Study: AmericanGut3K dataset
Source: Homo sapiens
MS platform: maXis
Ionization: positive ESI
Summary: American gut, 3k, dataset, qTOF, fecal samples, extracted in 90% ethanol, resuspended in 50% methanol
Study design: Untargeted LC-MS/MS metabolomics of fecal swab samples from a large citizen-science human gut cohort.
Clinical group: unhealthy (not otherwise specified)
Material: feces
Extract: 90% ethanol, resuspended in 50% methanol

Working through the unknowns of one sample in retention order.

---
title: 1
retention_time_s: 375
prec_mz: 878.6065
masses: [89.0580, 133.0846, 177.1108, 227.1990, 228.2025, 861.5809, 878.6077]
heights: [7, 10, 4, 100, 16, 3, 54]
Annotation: Likely CCCCCCCCCCCC(=O)OCCOCCOCCOCCOCCOCCOCCOCCOCCOCCOCCOCCOCCOCCOCCO or a close isomer (C42H84O17, [M+NH4]+). Likely class: Fatty Acyls.
Chance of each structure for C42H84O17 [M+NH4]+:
  CCCCCCCCCCCC(=O)OCCOCCOCCOCCOCCOCCOCCOCCOCCOCCOCCOCCOCCOCCOCCO, p=76%
  something else, p=24%
Annotated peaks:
  89.0580: C4H9O2+
  133.0846: C6H13O3+
  177.1108: C8H17O4+
  227.1990: C14H27O2+
  878.6077: C42H88NO17+ precursor

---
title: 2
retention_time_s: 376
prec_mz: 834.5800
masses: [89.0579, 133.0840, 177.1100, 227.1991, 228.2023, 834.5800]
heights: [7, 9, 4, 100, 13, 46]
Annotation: Likely CCCCCCCCCCCC(=O)OCCOCCOCCOCCOCCOCCOCCOCCOCCOCCOCCOCCOCCOCCO or a close isomer (C40H80O16, [M+NH4]+). Likely class: Fatty Acyls.
Chance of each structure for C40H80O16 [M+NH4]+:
  CCCCCCCCCCCC(=O)OCCOCCOCCOCCOCCOCCOCCOCCOCCOCCOCCOCCOCCOCCO, p=76%
  something else, p=24%
Annotated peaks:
  89.0579: C4H9O2+
  133.0840: C6H13O3+
  227.1991: C14H27O2+
  834.5800: C40H84NO16+ precursor

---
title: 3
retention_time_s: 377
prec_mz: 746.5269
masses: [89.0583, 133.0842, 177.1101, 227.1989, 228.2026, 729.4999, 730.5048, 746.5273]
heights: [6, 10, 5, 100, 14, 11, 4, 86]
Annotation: Likely CCCCCCCCCCCC(=O)OCCOCCOCCOCCOCCOCCOCCOCCOCCOCCOCCOCCO or a close isomer (C36H72O14, [M+NH4]+). Likely class: Fatty Acyls.
Chance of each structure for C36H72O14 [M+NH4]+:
  CCCCCCCCCCCC(=O)OCCOCCOCCOCCOCCOCCOCCOCCOCCOCCOCCOCCO, p=72%
  something else, p=28%
Annotated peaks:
  89.0583: C4H9O2+
  133.0842: C6H13O3+
  177.1101: C8H17O4+
  227.1989: C14H27O2+
  729.4999: C36H73O14+ (NH3 lost)
  746.5273: C36H76NO14+ precursor

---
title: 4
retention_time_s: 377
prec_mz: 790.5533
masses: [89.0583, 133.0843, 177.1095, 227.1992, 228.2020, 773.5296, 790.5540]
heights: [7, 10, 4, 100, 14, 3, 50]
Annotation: Likely CCCCCCCCCCCC(=O)OCCOCCOCCOCCOCCOCCOCCOCCOCCOCCOCCOCCOCCO or a close isomer (C38H76O15, [M+NH4]+). Likely class: Fatty Acyls.
Chance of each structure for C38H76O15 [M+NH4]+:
  CCCCCCCCCCCC(=O)OCCOCCOCCOCCOCCOCCOCCOCCOCCOCCOCCOCCOCCO, p=74%
  something else, p=26%
Annotated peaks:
  89.0583: C4H9O2+
  133.0843: C6H13O3+
  227.1992: C14H27O2+
  790.5540: C38H80NO15+ precursor

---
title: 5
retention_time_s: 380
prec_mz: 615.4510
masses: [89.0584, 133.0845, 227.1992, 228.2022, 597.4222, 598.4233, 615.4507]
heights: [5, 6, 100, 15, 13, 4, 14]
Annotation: Best ion formula, uncertain: C36H64NaO6+. This scan alone may not settle the call.
Annotated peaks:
  227.1992: C14H27O2+
  615.4507: C36H64NaO6+ precursor

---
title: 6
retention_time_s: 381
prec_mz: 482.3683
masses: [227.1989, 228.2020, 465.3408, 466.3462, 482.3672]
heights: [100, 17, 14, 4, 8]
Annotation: Likely CCCCCCCCCCCC(=O)OCCOCCOCCOCCOCCOCCO or a close isomer (C24H48O8, [M+NH4]+). Likely class: Fatty Acyls.
Chance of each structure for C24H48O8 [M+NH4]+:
  CCCCCCCCCCCC(=O)OCCOCCOCCOCCOCCOCCO, p=77%
  something else, p=23%
Annotated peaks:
  227.1989: C14H27O2+
  465.3408: C24H49O8+ (NH3 lost)
  482.3672: C24H52NO8+ precursor

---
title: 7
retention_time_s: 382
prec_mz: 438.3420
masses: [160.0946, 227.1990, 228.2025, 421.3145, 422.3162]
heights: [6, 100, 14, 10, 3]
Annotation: Likely CCCCCCCCCCCC(=O)OCCOCCOCCOCCOCCO or a close isomer (C22H44O7, [M+NH4]+). Likely class: Fatty Acyls.
Chance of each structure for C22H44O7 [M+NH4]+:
  CCCCCCCCCCCC(=O)OCCOCCOCCOCCOCCO, p=75%
  something else, p=25%
Annotated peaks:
  160.0946: C7H14NO3+
  227.1990: C14H27O2+
  421.3145: C22H45O7+ (NH3 lost)

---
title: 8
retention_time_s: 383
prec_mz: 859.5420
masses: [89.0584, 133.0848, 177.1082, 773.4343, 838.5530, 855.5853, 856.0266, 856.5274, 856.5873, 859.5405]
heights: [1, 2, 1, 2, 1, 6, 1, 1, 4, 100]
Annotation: Best ion formula, uncertain: C43H80NaO15+. Another ion of the same compound would help confirm this.

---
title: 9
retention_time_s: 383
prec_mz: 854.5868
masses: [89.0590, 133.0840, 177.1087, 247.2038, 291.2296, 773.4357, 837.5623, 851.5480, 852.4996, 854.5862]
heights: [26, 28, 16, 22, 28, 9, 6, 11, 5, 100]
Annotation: Tentatively CCCCCCCCCc1ccc(OCCOCCOCCOCCOCCOCCOCCOCCOCCOCCOCCOCCOCCOCCO)cc1 or a related isomer (C43H80O15, [M+NH4]+).
Chance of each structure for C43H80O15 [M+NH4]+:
  CCCCCCCCCc1ccc(OCCOCCOCCOCCOCCOCCOCCOCCOCCOCCOCCOCCOCCOCCO)cc1, p=41%
  CCCCCCC(C)(C)c1ccc(OCCOCCOCCOCCOCCOCCOCCOCCOCCOCCOCCOCCOCCOCCO)cc1, p=19%
  something else, p=40%
Annotated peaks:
  89.0590: C4H9O2+
  133.0840: C6H13O3+
  177.1087: C8H17O4+
  247.2038: C17H27O+
  291.2296: C19H31O2+
  854.5862: C43H84NO15+ precursor

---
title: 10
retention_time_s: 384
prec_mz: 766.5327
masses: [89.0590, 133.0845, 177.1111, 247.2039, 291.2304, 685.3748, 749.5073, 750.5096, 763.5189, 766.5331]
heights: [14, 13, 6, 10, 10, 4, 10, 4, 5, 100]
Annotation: Ion C39H76NO13+, likely [M+NH4]+ of C39H72O13; structure open.
Chance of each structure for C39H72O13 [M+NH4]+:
  CCCCCCCCCc1ccc(OCCOCCOCCOCCOCCOCCOCCOCCOCCOCCOCCOCCO)cc1, p=47%
  something else, p=53%
Annotated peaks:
  89.0590: C4H9O2+
  133.0845: C6H13O3+
  177.1111: C8H17O4+
  247.2039: C17H27O+
  291.2304: C19H31O2+
  766.5331: C39H76NO13+ precursor

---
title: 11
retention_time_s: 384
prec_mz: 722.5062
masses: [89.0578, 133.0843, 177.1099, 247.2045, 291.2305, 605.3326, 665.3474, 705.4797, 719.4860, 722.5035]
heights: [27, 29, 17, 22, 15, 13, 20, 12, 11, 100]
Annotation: Tentatively CCCCCCCCCc1ccc(OCCOCCOCCOCCOCCOCCOCCOCCOCCOCCOCCO)cc1 (C37H68O12, [M+NH4]+).
Chance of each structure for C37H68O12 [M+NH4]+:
  CCCCCCCCCc1ccc(OCCOCCOCCOCCOCCOCCOCCOCCOCCOCCOCCO)cc1, p=65%
  something else, p=35%
Annotated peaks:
  89.0578: C4H9O2+
  133.0843: C6H13O3+
  177.1099: C8H17O4+
  247.2045: C17H27O+
  291.2305: C19H31O2+
  705.4797: C37H69O12+ (NH3 lost)
  722.5035: C37H72NO12+ precursor

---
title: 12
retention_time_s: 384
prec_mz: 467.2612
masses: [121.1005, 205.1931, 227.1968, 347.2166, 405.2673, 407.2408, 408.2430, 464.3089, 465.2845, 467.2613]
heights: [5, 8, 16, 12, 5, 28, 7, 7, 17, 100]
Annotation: Best ion formula, uncertain: C23H40NaO8+. This scan alone may not settle the call.
Annotated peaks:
  121.1005: C9H13+
  227.1968: C14H27O2+
  467.2613: C23H40NaO8+ precursor

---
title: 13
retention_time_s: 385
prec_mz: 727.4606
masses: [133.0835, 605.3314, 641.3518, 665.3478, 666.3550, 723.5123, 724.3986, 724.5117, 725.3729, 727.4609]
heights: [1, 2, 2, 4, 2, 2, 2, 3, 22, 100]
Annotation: Composition C37H68NaO12+; not identified further. Another ion of the same compound would help confirm this.

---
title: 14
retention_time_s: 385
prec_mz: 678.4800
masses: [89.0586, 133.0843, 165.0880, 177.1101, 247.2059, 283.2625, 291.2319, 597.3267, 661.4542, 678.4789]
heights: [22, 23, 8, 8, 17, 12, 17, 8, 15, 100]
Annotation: Tentatively CCCCCCCCCc1ccc(OCCOCCOCCOCCOCCOCCOCCOCCOCCOCCO)cc1 or a related isomer (C35H64O11, [M+NH4]+).
Chance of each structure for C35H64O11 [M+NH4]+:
  CCCCCCCCCc1ccc(OCCOCCOCCOCCOCCOCCOCCOCCOCCOCCO)cc1, p=34%
  CC(C)C(C)CC(C)(C)c1ccc(OCCOCCOCCOCCOCCOCCOCCOCCOCCOCCO)cc1, p=6%
  CC(C)CC(C)CC(C)c1ccc(OCCOCCOCCOCCOCCOCCOCCOCCOCCOCCO)cc1, p=5%
  CC(C)CCCCCCc1ccc(OCCOCCOCCOCCOCCOCCOCCOCCOCCOCCO)cc1, p=5%
  CCCCCCC(C)(C)c1ccc(OCCOCCOCCOCCOCCOCCOCCOCCOCCOCCO)cc1, p=5%
  something else, p=45%
Annotated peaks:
  89.0586: C4H9O2+
  133.0843: C6H13O3+
  165.0880: C10H13O2+
  177.1101: C8H17O4+
  247.2059: C17H27O+
  283.2625: C18H35O2+
  291.2319: C19H31O2+
  661.4542: C35H65O11+ (NH3 lost)
  678.4789: C35H68NO11+ precursor

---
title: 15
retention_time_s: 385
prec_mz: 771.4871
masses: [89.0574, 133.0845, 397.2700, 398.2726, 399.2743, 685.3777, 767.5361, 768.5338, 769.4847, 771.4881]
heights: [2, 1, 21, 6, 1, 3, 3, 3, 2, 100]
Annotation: Tentatively CCCCCCCCCc1ccc(OCCOCCOCCOCCOCCOCCOCCOCCOCCOCCOCCOCCO)cc1 (C39H72O13, [M+Na]+). Another ion of the same compound would help confirm this.
Annotated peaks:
  89.0574: C4H9O2+
  133.0845: C6H13O3+
  685.3777: C33H58NaO13+ (C6H14 lost)
